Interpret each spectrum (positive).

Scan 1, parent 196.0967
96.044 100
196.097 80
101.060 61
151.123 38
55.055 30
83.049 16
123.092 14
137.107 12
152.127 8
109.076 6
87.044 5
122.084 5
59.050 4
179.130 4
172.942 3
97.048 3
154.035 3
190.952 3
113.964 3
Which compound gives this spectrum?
Ion C10H14NO3+, likely [M+H]+ of C10H13NO3; structure open. Estimated probability 0.75. Observed at 22 s.
Structure candidates for C10H13NO3 [M+H]+, most likely first: 0.10 5-(4-oxo-1-pyridinyl)pentanoic acid, O=C(O)CCCCn1ccc(=O)cc1; 0.90 not listed
Fragment ions: 55.055 = C4H7+; 59.050 = C3H7O+; 83.049 = C5H7O+; 87.044 = C4H7O2+; 96.044 = C5H6NO+; 101.060 = C5H9O2+; 196.097 = C10H14NO3+ precursor

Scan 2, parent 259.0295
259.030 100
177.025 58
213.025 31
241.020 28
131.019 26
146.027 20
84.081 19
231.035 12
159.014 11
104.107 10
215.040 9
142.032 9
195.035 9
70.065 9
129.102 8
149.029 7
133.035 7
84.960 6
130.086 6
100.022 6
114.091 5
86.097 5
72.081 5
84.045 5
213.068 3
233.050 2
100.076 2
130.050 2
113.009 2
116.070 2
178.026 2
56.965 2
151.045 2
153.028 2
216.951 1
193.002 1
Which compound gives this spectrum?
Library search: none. Candidate ion formulas, none certain: C10H12ClN2O2S+ 0.87. The first would be C10H11ClN2O2S as [M+H]+. Assuming C10H12ClN2O2S+: peaks explained: 241.020 C10H10ClN2OS+, 231.035 C9H12ClN2OS+, 215.040 C9H12ClN2S+, 213.025 C9H10ClN2S+, 177.025 C6H10ClN2S+, 146.027 C5H8NO2S+, 142.032 C6H8NOS+, 100.022 C4H6NS+, 84.081 C5H10N+, 84.045 C4H6NO+, 72.081 C4H10N+, 70.065 C4H8N+. Precursor loses H2O to 241.020, CO to 231.035, CO2 to 215.040, CH2O2 to 213.025. Observed at 22 s.

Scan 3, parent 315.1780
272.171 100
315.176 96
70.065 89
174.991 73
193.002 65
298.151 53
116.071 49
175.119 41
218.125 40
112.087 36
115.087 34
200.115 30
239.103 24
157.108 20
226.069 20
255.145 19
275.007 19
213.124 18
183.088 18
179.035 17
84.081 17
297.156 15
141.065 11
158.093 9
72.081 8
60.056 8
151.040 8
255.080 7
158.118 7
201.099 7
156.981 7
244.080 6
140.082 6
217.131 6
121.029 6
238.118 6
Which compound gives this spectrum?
Ion formula probably C12H23N6O4+. A better scan would help confirm this. Estimated probability 0.71. Observed at 23 s.
Fragment ions: 70.065 = C4H8N+; 72.081 = C4H10N+; 84.081 = C5H10N+; 112.087 = C5H10N3+; 115.087 = C5H11N2O+; 116.071 = C5H10NO2+; 121.029 = C7H5O2+; 140.082 = C6H10N3O+; 151.040 = C8H7O3+; 157.108 = C6H13N4O+; 158.093 = C6H12N3O2+; 158.118 = C8H16NO2+; 175.119 = C6H15N4O2+; 183.088 = C7H11N4O2+; 201.099 = C7H13N4O3+; 213.124 = C10H17N2O3+; 218.125 = C7H16N5O3+; 238.118 = C11H16N3O3+; 255.145 = C11H19N4O3+; 272.171 = C11H22N5O3+; 298.151 = C12H20N5O4+; 315.176 = C12H23N6O4+ precursor

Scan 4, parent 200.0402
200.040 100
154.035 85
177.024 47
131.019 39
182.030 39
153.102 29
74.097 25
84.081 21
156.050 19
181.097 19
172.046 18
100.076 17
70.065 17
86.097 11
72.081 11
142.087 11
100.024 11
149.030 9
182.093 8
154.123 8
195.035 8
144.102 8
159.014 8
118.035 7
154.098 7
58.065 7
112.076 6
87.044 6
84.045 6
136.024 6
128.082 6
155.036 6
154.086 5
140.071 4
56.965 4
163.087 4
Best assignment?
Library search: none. No formula scored well. Precursor loses H2O to 182.030, CO to 172.046, CO2 to 156.050, CH2O2 to 154.035. Observed at 23 s.

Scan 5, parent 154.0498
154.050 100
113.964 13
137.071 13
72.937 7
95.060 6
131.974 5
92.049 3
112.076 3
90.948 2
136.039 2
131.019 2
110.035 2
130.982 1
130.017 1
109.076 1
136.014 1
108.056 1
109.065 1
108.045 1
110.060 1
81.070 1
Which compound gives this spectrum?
Ion C7H8NO3+, likely [M+H]+ of C7H7NO3; structure open. Observed at 24 s.

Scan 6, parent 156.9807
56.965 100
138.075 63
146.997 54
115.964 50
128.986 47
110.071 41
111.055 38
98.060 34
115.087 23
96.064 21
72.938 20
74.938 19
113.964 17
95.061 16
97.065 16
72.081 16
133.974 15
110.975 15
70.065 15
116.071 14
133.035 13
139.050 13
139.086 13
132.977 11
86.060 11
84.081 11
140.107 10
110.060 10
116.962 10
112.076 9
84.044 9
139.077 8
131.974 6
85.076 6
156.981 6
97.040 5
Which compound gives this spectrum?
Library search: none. No formula scored well. Precursor loses CO to 128.986, CH2O2 to 110.975. Observed at 24 s.

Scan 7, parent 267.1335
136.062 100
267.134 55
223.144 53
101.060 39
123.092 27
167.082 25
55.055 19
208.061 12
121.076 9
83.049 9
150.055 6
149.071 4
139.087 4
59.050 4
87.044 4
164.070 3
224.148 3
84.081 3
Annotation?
Ion formula probably C13H19N2O4+. Another ion of the same compound would help confirm this. Estimated probability 0.88. Observed at 25 s.
Fragment ions: 55.055 = C4H7+; 83.049 = C5H7O+; 101.060 = C5H9O2+; 121.076 = C7H9N2+; 123.092 = C7H11N2+; 149.071 = C8H9N2O+; 150.055 = C8H8NO2+; 167.082 = C8H11N2O2+; 208.061 = C10H10NO4+; 223.144 = C12H19N2O2+; 267.134 = C13H19N2O4+ precursor

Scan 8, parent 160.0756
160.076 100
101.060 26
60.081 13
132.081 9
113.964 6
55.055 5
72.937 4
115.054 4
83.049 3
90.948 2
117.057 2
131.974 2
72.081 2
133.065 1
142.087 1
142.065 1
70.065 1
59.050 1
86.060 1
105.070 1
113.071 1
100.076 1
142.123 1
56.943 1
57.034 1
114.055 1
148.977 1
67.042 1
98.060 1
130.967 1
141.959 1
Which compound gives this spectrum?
Ion formula probably C10H10NO+. Observed at 25 s.

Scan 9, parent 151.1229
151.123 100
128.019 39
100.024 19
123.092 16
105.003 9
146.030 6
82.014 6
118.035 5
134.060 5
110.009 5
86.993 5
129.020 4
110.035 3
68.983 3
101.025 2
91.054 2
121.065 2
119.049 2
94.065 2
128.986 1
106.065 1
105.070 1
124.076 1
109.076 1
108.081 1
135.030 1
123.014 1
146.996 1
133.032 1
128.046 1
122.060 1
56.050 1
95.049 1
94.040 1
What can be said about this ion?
Composition C9H15N2+; not identified further. A better scan would help confirm this. Observed at 25 s.

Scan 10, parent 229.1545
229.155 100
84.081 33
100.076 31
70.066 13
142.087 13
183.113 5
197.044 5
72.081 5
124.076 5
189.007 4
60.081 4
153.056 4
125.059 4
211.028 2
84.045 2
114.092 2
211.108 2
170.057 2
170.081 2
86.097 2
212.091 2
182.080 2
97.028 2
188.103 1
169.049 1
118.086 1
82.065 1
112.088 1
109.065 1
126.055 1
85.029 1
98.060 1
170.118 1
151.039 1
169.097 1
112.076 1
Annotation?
Ion C11H21N2O3+, likely [M+H]+ of C11H20N2O3; structure open. Estimated probability 0.81. Observed at 25 s.
Fragment ions: 60.081 = C3H10N+; 70.066 = C4H8N+; 72.081 = C4H10N+; 82.065 = C5H8N+; 84.045 = C4H6NO+; 84.081 = C5H10N+; 86.097 = C5H12N+; 97.028 = C5H5O2+; 100.076 = C5H10NO+; 109.065 = C7H9O+; 114.092 = C6H12NO+; 118.086 = C5H12NO2+; 124.076 = C7H10NO+; 125.059 = C7H9O2+; 142.087 = C7H12NO2+; 170.081 = C8H12NO3+; 183.113 = C9H15N2O2+; 229.155 = C11H21N2O3+ precursor

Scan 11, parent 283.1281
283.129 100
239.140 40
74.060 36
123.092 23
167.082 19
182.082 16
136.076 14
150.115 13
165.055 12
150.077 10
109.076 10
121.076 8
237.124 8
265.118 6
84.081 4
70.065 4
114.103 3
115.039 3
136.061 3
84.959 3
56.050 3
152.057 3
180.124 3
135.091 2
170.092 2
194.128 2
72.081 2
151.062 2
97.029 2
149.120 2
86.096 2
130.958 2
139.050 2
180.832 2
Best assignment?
Tentatively Thr-Tyr, CC(O)C(N)C(=O)NC(Cc1ccc(O)cc1)C(=O)O or a related isomer (C13H18N2O5, [M+H]+). A better scan would help confirm this. Estimated probability 0.58. Observed at 25 s.
Structure candidates for C13H18N2O5 [M+H]+, most likely first: 0.58 Thr-Tyr, CC(O)C(N)C(=O)NC(Cc1ccc(O)cc1)C(=O)O; 0.42 not listed
Fragment ions: 56.050 = C3H6N+; 70.065 = C4H8N+; 72.081 = C4H10N+; 74.060 = C3H8NO+; 84.081 = C5H10N+; 86.096 = C5H12N+; 97.029 = C5H5O2+; 109.076 = C6H9N2+; 115.039 = C5H7O3+; 121.076 = C7H9N2+; 123.092 = C7H11N2+; 135.091 = C8H11N2+; 136.061 = C4H10NO4+; 136.076 = C8H10NO+; 139.050 = C6H7N2O2+; 150.115 = C9H14N2+•; 165.055 = C9H9O3+; 167.082 = C8H11N2O2+; 182.082 = C9H12NO3+; 237.124 = C12H17N2O3+; 239.140 = C12H19N2O3+; 265.118 = C13H17N2O4+; 283.129 = C13H19N2O5+ precursor

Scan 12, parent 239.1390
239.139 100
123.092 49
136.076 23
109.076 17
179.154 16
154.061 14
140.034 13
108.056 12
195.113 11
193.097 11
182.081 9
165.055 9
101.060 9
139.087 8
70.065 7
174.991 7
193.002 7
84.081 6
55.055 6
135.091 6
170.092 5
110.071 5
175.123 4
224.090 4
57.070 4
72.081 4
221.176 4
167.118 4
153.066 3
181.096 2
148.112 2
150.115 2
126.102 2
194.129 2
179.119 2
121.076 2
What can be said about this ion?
Ion C12H19N2O3+, likely [M+H]+ of C12H18N2O3; structure open. Estimated probability 0.81. Observed at 26 s.
Structure candidates for C12H18N2O3 [M+H]+, most likely first: 0.37 NCCCNC(Cc1ccc(O)cc1)C(=O)O; 0.63 not listed
Fragment ions: 55.055 = C4H7+; 57.070 = C4H9+; 70.065 = C4H8N+; 72.081 = C4H10N+; 84.081 = C5H10N+; 101.060 = C5H9O2+; 109.076 = C6H9N2+; 121.076 = C7H9N2+; 123.092 = C7H11N2+; 135.091 = C8H11N2+; 136.076 = C8H10NO+; 139.087 = C7H11N2O+; 140.034 = C6H6NO3+; 148.112 = C10H14N+; 153.066 = C7H9N2O2+; 165.055 = C9H9O3+; 167.118 = C9H15N2O+; 175.123 = C11H15N2+; 179.119 = C10H15N2O+; 182.081 = C9H12NO3+; 193.097 = C10H13N2O2+; 195.113 = C10H15N2O2+; 239.139 = C12H19N2O3+ precursor

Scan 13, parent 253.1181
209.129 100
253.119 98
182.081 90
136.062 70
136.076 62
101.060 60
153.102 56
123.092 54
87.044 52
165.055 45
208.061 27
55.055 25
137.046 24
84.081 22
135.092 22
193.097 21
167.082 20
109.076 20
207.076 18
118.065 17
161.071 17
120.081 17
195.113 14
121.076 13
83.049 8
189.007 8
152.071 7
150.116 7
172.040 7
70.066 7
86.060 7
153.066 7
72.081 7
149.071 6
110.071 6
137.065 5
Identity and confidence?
Ion formula probably C12H17N2O4+. Estimated probability 0.69. Observed at 26 s.
Structure candidates for C12H16N2O4 [M+H]+, most likely first: 0.10 CC(N)C(=O)NC(Cc1ccc(O)cc1)C(=O)O; 0.90 not listed
Fragment ions: 55.055 = C4H7+; 70.066 = C4H8N+; 72.081 = C4H10N+; 83.049 = C5H7O+; 84.081 = C5H10N+; 86.060 = C4H8NO+; 87.044 = C4H7O2+; 101.060 = C5H9O2+; 109.076 = C6H9N2+; 118.065 = C8H8N+; 120.081 = C8H10N+; 121.076 = C7H9N2+; 123.092 = C7H11N2+; 135.092 = C8H11N2+; 136.076 = C8H10NO+; 149.071 = C8H9N2O+; 152.071 = C8H10NO2+; 153.066 = C7H9N2O2+; 153.102 = C8H13N2O+; 161.071 = C9H9N2O+; 165.055 = C9H9O3+; 167.082 = C8H11N2O2+; 172.040 = C10H6NO2+; 182.081 = C9H12NO3+; 193.097 = C10H13N2O2+; 195.113 = C10H15N2O2+; 207.076 = C10H11N2O3+; 208.061 = C10H10NO4+; 209.129 = C11H17N2O2+; 253.119 = C12H17N2O4+ precursor

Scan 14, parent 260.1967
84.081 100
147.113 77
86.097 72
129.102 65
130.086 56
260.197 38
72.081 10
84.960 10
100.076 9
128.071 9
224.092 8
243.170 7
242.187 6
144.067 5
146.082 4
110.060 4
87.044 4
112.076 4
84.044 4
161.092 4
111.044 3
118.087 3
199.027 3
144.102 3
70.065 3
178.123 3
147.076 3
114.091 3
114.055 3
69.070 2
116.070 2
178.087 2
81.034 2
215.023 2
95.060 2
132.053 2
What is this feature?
Ion C12H26N3O3+, likely [M+H]+ of C12H25N3O3; structure open. Estimated probability 0.97. Observed at 26 s.
Structure candidates for C12H25N3O3 [M+H]+, most likely first: 0.20 isoleucyl-lysine, CCC(C)C(N)C(=O)NC(CCCCN)C(=O)O; 0.12 leucyllysine, CC(C)CC(N)C(=O)NC(CCCCN)C(=O)O; 0.68 not listed
Fragment ions: 72.081 = C4H10N+; 84.081 = C5H10N+; 86.097 = C5H12N+; 87.044 = C4H7O2+; 100.076 = C5H10NO+; 110.060 = C6H8NO+; 128.071 = C6H10NO2+; 129.102 = C6H13N2O+; 130.086 = C6H12NO2+; 146.082 = C6H12NO3+; 147.113 = C6H15N2O2+; 242.187 = C12H24N3O2+; 243.170 = C12H23N2O3+; 260.197 = C12H26N3O3+ precursor

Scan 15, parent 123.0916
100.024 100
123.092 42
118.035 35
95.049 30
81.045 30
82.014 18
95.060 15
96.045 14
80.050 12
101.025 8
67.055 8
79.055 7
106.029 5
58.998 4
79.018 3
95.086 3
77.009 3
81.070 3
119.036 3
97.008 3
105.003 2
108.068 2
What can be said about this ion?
Ion formula probably C7H11N2+. A better scan would help confirm this. Observed at 26 s.

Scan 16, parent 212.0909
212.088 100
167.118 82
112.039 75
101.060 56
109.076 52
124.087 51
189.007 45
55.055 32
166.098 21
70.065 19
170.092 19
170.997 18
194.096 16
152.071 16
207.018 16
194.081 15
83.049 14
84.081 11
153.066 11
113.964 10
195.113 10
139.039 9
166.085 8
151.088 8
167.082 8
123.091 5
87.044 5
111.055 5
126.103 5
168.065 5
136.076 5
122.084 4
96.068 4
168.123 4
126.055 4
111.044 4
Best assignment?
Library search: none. No formula scored well. Precursor loses H2O to 194.081, CH2O2 to 166.085, C2H4O2 to 152.071, C5H7NO3 to 83.049. Fragments with one fitting formula: 170.092 C7H12N3O2+, 166.098 C8H12N3O+, 153.066 C7H9N2O2+, 152.071 C8H10NO2+, 139.039 C7H7O3+, 136.076 C8H10NO+, 112.039 C5H6NO2+, 109.076 C6H9N2+, 101.060 C5H9O2+, 87.044 C4H7O2+, 84.081 C5H10N+, 83.049 C5H7O+, 70.065 C4H8N+, 55.055 C4H7+. Observed at 27 s.

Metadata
Sample origin: Rattus norvegicus
Acquired on: Q Exactive
Preparation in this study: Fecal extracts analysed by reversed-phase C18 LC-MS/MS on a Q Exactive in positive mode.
Sample: material: feces; treatment: control diet; setting: chronic disruption of rhythms
Dataset: ONR Primary - Rat - fecal
Keywords: ONR, Stool, metabolomics, sleep, GNPS
